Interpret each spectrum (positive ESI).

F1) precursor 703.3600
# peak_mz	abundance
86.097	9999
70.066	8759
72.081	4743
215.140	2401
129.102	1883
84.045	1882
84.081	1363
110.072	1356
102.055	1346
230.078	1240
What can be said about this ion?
Fragments with one fitting formula: 110.072 C5H8N3+, 102.055 C4H8NO2+, 86.097 C5H12N+, 84.081 C5H10N+, 84.045 C4H6NO+, 72.081 C4H10N+, 70.066 C4H8N+. Commonly read as 86.097 (leucine or isoleucine immonium), 84.045 (glutamate or glutamine fragment), 70.066 (proline immonium), though other structures fit. No formula scored well. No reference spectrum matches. Retention 2.8 min.

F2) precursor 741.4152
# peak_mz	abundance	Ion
70.066	9999	C4H8N+
227.103	8905	C10H15N2O4+
199.108	4802	C9H15N2O3+
86.097	4570	C5H12N+
529.262	3742	C22H37N6O9+
340.187	2315
190.082	1140	C6H12N3O4+
72.081	1072	C4H10N+
303.166	992	C12H23N4O5+
185.165	971	C10H21N2O+
What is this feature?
C33H57N8O11+; most likely C33H56N8O11 as [M+H]+. No structure assigned. Likely class: Polypeptides. Retention 2.8 min.

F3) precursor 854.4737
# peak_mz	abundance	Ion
86.097	9999	C5H12N+
200.103	6913	C8H14N3O3+
70.066	6679	C4H8N+
101.071	4306	C4H9N2O+
200.140	4282	C9H18N3O2+
228.135	3772	C10H18N3O3+
243.109	3108	C9H15N4O4+
129.103	2817
129.066	2573	C5H9N2O2+
187.108	2529	C8H15N2O3+
Annotation?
C37H64N11O12+; most likely C37H63N11O12 as [M+H]+. No structure assigned. Retention 2.8 min.

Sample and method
Organism or sample type: Mus musculus
Mass spectrometer: Q Exactive
Sample: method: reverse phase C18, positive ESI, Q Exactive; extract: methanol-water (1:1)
Title: ABX 3D Mouse Plates 1-16
